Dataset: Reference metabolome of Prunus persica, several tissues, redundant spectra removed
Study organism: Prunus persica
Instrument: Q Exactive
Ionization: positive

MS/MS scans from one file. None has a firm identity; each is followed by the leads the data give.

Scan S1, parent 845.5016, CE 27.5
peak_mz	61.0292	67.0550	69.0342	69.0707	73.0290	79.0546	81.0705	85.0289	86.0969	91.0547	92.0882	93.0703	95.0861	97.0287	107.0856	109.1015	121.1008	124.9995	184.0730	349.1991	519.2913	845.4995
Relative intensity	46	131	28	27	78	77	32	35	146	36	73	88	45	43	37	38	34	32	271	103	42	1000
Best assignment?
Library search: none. No formula scored well. Low-mass fragments fit 95.0861 C7H11+, 93.0703 C7H9+, 86.0969 C5H12N+, 79.0546 C6H7+, 73.0290 C3H5O2+.

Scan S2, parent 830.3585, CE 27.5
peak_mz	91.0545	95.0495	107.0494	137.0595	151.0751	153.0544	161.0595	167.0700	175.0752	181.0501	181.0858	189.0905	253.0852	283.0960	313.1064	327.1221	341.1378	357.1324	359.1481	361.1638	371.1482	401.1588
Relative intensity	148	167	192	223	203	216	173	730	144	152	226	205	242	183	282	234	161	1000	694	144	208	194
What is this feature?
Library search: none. No formula scored well. Low-mass fragments fit 107.0494 C7H7O+, 95.0495 C6H7O+, 91.0545 C7H7+.

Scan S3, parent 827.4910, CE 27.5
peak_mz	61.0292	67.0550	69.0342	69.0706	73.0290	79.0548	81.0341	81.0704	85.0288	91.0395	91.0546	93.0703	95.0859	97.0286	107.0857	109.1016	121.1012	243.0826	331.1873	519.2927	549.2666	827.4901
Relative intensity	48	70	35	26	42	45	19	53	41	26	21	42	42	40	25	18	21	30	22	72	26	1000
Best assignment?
Fragments: 519.2927 C27H44NaO8+, 81.0704 C6H9+, 67.0550 C5H7+. Ion C45H72NaO12+, likely [M+Na]+ of C45H72O12; structure open.

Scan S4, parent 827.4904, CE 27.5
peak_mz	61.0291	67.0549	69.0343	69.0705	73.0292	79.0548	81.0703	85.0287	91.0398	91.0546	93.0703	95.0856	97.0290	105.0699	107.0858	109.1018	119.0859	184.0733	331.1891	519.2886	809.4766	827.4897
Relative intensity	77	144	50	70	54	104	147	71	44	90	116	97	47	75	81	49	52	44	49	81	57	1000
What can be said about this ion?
Ion C45H72NaO12+, likely [M+Na]+ of C45H72O12; structure open.

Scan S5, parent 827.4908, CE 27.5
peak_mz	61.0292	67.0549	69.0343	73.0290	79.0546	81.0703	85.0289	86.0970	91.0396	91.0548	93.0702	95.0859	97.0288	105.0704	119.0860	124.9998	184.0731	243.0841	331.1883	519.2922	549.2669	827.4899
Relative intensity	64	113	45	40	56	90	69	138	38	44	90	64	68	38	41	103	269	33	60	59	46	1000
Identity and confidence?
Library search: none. No formula scored well. Low-mass fragments fit 93.0702 C7H9+, 86.0970 C5H12N+, 85.0289 C4H5O2+, 81.0703 C6H9+, 67.0549 C5H7+.

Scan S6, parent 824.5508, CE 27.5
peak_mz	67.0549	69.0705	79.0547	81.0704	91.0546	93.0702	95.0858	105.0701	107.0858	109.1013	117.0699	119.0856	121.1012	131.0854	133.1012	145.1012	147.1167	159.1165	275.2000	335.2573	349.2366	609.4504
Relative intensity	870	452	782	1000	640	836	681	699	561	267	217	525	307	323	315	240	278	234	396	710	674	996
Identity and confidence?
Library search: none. No formula scored well. Low-mass fragments fit 105.0701 C8H9+, 93.0702 C7H9+, 81.0704 C6H9+, 79.0547 C6H7+, 67.0549 C5H7+.

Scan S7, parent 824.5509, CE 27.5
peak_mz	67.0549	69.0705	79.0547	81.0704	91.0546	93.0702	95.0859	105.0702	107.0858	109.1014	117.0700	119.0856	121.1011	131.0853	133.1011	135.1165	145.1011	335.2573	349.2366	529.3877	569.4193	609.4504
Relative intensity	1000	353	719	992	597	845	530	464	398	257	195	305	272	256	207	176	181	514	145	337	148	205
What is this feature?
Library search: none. No formula scored well. Low-mass fragments fit 93.0702 C7H9+, 91.0546 C7H7+, 81.0704 C6H9+, 79.0547 C6H7+, 67.0549 C5H7+. Commonly read as 91.0546 (benzyl or tropylium), though other structures fit.

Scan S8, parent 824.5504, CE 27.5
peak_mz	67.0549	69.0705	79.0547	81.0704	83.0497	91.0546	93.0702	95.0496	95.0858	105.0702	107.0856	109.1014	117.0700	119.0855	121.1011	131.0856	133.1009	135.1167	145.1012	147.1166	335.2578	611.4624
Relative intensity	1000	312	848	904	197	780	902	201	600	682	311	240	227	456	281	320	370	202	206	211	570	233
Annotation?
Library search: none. No formula scored well. Low-mass fragments fit 93.0702 C7H9+, 91.0546 C7H7+, 81.0704 C6H9+, 79.0547 C6H7+, 67.0549 C5H7+. Commonly read as 91.0546 (benzyl or tropylium), though other structures fit.
